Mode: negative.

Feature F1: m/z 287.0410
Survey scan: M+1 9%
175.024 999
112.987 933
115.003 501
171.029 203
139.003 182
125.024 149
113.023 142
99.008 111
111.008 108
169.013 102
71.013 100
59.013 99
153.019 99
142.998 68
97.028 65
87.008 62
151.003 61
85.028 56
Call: Neutral losses: C6H8O6 to 111.008. Peaks explained: 175.024 C6H7O6-, 171.029 C7H7O5-, 125.024 C6H5O3-, 115.003 C4H3O4-, 113.023 C5H5O3-, 112.987 C4HO4-. Ion formula probably C11H11O9-. (p = 0.76). Eluted at 254 s. Collision energy 30.

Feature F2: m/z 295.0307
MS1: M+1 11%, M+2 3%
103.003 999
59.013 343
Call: Ion formula probably C9H11O11-. This scan alone may not settle the call. (p = 0.86). Eluted at 255 s. Collision energy 30.
Structure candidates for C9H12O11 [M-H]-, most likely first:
  O=C1OC(O)(CO)C(=O)OC(O)(CO)C(=O)OC1CO, p=19%
  O=COC1OC(OC(C(=O)O)C(=O)O)C(O)C(O)C1O, p=6%
  not listed, p=75%

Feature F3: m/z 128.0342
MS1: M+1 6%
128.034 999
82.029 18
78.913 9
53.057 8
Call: Neutral losses: CH2O2 to 82.029. Ion formula probably C5H6NO3-. (p = 0.64). Eluted at 257 s. Collision energy 30.

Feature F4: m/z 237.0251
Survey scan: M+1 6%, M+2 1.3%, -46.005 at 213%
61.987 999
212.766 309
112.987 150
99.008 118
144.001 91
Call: Reads as inorganic or metal-containing ion. (p = 0.80). Eluted at 259 s. Collision energy 30.

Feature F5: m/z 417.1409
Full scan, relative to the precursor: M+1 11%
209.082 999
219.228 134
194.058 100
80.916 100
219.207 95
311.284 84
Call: [M+HCOO]- of C17H24O9; a weak lead is Syringin, COc1cc(C=CCO)cc(OC)c1OC1OC(CO)C(O)C(O)C1O or something close to it. (p = 0.50). Eluted at 260 s. Collision energy 30.
Structure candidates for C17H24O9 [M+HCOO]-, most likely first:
  Syringin, COc1cc(C=CCO)cc(OC)c1OC1OC(CO)C(O)C(O)C1O, p=50%
  not listed, p=50%

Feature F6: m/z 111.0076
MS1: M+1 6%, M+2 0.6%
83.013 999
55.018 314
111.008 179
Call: Neutral losses: CO to 83.013. Ion C5H3O3-, likely [M-H]- of C5H4O3; structure open. This scan alone may not settle the call. (p = 0.82). Eluted at 260 s. Collision energy 30.

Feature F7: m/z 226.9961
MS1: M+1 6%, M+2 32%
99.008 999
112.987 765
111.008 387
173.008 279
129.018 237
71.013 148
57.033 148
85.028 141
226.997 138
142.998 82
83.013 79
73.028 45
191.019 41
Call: Assigned ions: 173.008 C6H5O6-, 112.987 C4HO4-, 111.008 C5H3O3-, 99.008 C4H3O3-. Ion C6H8ClO7-, likely [M-H]- of C6H9ClO7; structure open. (p = 0.81). Eluted at 261 s. Collision energy 30.
Structure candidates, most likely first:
  O=C1OC(C(O)CO)C2(O)OC12O as [M+Cl]-, p=8%
  5-[(1S)-1,2-dihydroxyethyl]-4-hydroperoxyoxolane-2,3-dione, O=C1OC(C(O)CO)C(OO)C1=O as [M+Cl]-, p=7%
  5-[(1S)-1,2-dihydroxyethyl]-3,3-dihydroxyoxolane-2,4-dione, O=C1OC(C(O)CO)C(=O)C1(O)O as [M+Cl]-, p=6%
  O=C(O)C(O)C(O)C(Cl)C(O)C(=O)O as [M-H]- (in silico), p=4%
  not listed, p=75%

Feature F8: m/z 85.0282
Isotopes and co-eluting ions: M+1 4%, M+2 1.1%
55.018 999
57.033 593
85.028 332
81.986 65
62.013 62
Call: Neutral losses: CO to 57.033, CH2O to 55.018. Ion formula probably C4H5O2-. (p = 0.59). Eluted at 262 s. Collision energy 30.
Structure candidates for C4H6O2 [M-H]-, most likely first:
  Methacrylic acid, C=C(C)C(=O)O, p=10%
  not listed, p=90%

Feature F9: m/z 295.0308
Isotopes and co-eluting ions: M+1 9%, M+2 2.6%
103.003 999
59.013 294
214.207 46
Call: Peaks explained: 103.003 C3H3O4-, 59.013 C2H3O2-. Ion formula probably C9H11O11-. (p = 0.77). Eluted at 262 s. Collision energy 30.
Structure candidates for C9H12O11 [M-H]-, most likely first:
  O=COC1OC(OC(C(=O)O)C(=O)O)C(O)C(O)C1O, p=7%
  O=C1OC(O)(CO)C(=O)OC(O)(CO)C(=O)OC1CO, p=7%
  not listed, p=86%

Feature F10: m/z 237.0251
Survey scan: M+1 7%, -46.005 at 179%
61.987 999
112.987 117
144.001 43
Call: Reads as inorganic or metal-containing ion. (p = 0.80). Eluted at 263 s. Collision energy 30.

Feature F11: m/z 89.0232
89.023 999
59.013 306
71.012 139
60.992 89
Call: Neutral losses: H2O to 71.012, C2H4 to 60.992, CH2O to 59.013. Assigned ions: 71.012 C3H3O2-, 60.992 CHO3-, 59.013 C2H3O2-. Ion C3H5O3-, likely [M-H]- of C3H6O3; structure open. (p = 0.89). Eluted at 263 s. Collision energy 30.
Structure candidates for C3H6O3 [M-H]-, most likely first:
  3-hydroxypropionic acid, O=C(O)CCO, p=25%
  Dihydroxyacetone, O=C(CO)CO, p=14%
  oxetane-2,2-diol, OC1(O)CCO1, p=3%
  not listed, p=58%

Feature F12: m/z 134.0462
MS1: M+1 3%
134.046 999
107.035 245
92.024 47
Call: Neutral losses: HCN to 107.035. Ion C5H4N5-, likely [M-H]- of C5H5N5; structure open. This scan alone may not settle the call. (p = 0.92). Eluted at 263 s. Collision energy 30.
Structure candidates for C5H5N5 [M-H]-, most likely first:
  Adenine, Nc1nc[nH]c2ncnc1-2, p=26%
  1H-Pyrazolo[3,4-d]pyrimidin-4-amine, Nc1ncnc2[nH]ncc12, p=6%
  not listed, p=68%

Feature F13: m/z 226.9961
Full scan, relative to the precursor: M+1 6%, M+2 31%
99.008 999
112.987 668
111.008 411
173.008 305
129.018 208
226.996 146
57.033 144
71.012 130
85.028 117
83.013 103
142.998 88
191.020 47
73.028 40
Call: Ion C6H8ClO7-, likely [M-H]- of C6H9ClO7; structure open. (p = 0.81). Eluted at 264 s. Collision energy 30.
Structure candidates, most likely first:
  O=C1OC(C(O)CO)C2(O)OC12O as [M+Cl]-, p=8%
  5-[(1S)-1,2-dihydroxyethyl]-4-hydroperoxyoxolane-2,3-dione, O=C1OC(C(O)CO)C(OO)C1=O as [M+Cl]-, p=7%
  5-[(1S)-1,2-dihydroxyethyl]-3,3-dihydroxyoxolane-2,4-dione, O=C1OC(C(O)CO)C(=O)C1(O)O as [M+Cl]-, p=6%
  O=C(O)C(O)C(O)C(Cl)C(O)C(=O)O as [M-H]- (in silico), p=4%
  not listed, p=75%

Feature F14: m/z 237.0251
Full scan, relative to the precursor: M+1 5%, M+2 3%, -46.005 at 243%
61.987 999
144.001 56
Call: Reads as inorganic or metal-containing ion. (p = 0.80). Eluted at 266 s. Collision energy 30.

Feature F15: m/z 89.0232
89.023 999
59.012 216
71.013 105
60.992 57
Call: Neutral losses: H2O to 71.013, C2H4 to 60.992, CH2O to 59.012. Ion C3H5O3-, likely [M-H]- of C3H6O3; structure open. (p = 0.88). Eluted at 267 s. Collision energy 30.
Structure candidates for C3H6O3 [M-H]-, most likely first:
  3-hydroxypropionic acid, O=C(O)CCO, p=25%
  Dihydroxyacetone, O=C(CO)CO, p=14%
  oxetane-2,2-diol, OC1(O)CCO1, p=3%
  not listed, p=58%

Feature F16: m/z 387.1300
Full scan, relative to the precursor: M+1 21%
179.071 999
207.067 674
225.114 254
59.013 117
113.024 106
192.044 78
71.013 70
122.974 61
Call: Neutral losses: C6H12O6 to 207.067. Ion C17H23O10-, likely [M-H]- of C17H24O10; structure open. (p = 0.86). Eluted at 267 s. Collision energy 30.

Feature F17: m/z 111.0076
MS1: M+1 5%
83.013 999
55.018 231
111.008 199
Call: Neutral losses: CO to 83.013. Ion C5H3O3-, likely [M-H]- of C5H4O3; structure open. This scan alone may not settle the call. (p = 0.82). Eluted at 267 s. Collision energy 30.

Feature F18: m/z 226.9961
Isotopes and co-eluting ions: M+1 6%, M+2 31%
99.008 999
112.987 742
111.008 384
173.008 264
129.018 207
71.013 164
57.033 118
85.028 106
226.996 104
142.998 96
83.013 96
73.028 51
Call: Ion C6H8ClO7-, likely [M-H]- of C6H9ClO7; structure open. (p = 0.81). Eluted at 268 s. Collision energy 30.
Structure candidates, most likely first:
  O=C1OC(C(O)CO)C2(O)OC12O as [M+Cl]-, p=8%
  5-[(1S)-1,2-dihydroxyethyl]-4-hydroperoxyoxolane-2,3-dione, O=C1OC(C(O)CO)C(OO)C1=O as [M+Cl]-, p=7%
  5-[(1S)-1,2-dihydroxyethyl]-3,3-dihydroxyoxolane-2,4-dione, O=C1OC(C(O)CO)C(=O)C1(O)O as [M+Cl]-, p=6%
  O=C(O)C(O)C(O)C(Cl)C(O)C(=O)O as [M-H]- (in silico), p=4%
  not listed, p=75%

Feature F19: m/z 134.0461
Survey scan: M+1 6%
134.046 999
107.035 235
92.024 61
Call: Neutral losses: HCN to 107.035. Ion C5H4N5-, likely [M-H]- of C5H5N5; structure open. This scan alone may not settle the call. (p = 0.91). Eluted at 270 s. Collision energy 30.
Structure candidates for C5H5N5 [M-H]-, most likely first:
  Adenine, Nc1nc[nH]c2ncnc1-2, p=29%
  1H-Pyrazolo[3,4-d]pyrimidin-4-amine, Nc1ncnc2[nH]ncc12, p=6%
  not listed, p=65%

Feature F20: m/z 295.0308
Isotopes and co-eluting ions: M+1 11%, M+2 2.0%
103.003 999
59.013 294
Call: Ion formula probably C9H11O11-. This scan alone may not settle the call. (p = 0.88). Eluted at 270 s. Collision energy 30.
Structure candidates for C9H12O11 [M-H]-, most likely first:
  O=C1OC(O)(CO)C(=O)OC(O)(CO)C(=O)OC1CO, p=10%
  O=COC1OC(OC(C(=O)O)C(=O)O)C(O)C(O)C1O, p=5%
  not listed, p=85%

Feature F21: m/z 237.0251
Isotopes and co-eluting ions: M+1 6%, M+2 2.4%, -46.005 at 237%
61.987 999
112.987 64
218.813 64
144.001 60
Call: Reads as inorganic or metal-containing ion. (p = 0.80). Eluted at 270 s. Collision energy 30.

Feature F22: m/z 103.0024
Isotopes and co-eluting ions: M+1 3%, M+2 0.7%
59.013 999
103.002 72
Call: Neutral losses: CO2 to 59.013. Ion formula probably C3H3O4-. Possibly formed in the source. (p = 0.77). Eluted at 271 s. Collision energy 30.

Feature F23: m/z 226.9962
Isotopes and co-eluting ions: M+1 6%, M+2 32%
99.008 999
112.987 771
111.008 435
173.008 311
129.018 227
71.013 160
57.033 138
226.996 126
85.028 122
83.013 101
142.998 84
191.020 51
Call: Assigned ions: 112.987 C4HO4-, 111.008 C5H3O3-, 99.008 C4H3O3-. Ion C6H8ClO7-, likely [M-H]- of C6H9ClO7; structure open. (p = 0.81). Eluted at 271 s. Collision energy 30.
Structure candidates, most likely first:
  O=C1OC(C(O)CO)C2(O)OC12O as [M+Cl]-, p=8%
  5-[(1S)-1,2-dihydroxyethyl]-4-hydroperoxyoxolane-2,3-dione, O=C1OC(C(O)CO)C(OO)C1=O as [M+Cl]-, p=7%
  5-[(1S)-1,2-dihydroxyethyl]-3,3-dihydroxyoxolane-2,4-dione, O=C1OC(C(O)CO)C(=O)C1(O)O as [M+Cl]-, p=6%
  O=C(O)C(O)C(O)C(Cl)C(O)C(=O)O as [M-H]- (in silico), p=4%
  not listed, p=75%

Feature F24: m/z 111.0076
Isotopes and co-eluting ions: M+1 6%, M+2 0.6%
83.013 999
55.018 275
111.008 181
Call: Neutral losses: CO to 83.013. Ion C5H3O3-, likely [M-H]- of C5H4O3; structure open. This scan alone may not settle the call. (p = 0.82). Eluted at 271 s. Collision energy 30.

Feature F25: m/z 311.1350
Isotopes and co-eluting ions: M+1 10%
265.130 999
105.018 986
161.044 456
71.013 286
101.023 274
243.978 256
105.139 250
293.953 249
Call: Composition C12H23O9-; not identified further. (p = 0.97). Eluted at 271 s. Collision energy 30.

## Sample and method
Source: Arabidopsis thaliana
Acquired on: Thermo Q Exactive HF hybrid Orbitrap
Run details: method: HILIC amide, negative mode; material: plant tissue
Study: Arabidopsis Nit1 knockout metabolomics
Repository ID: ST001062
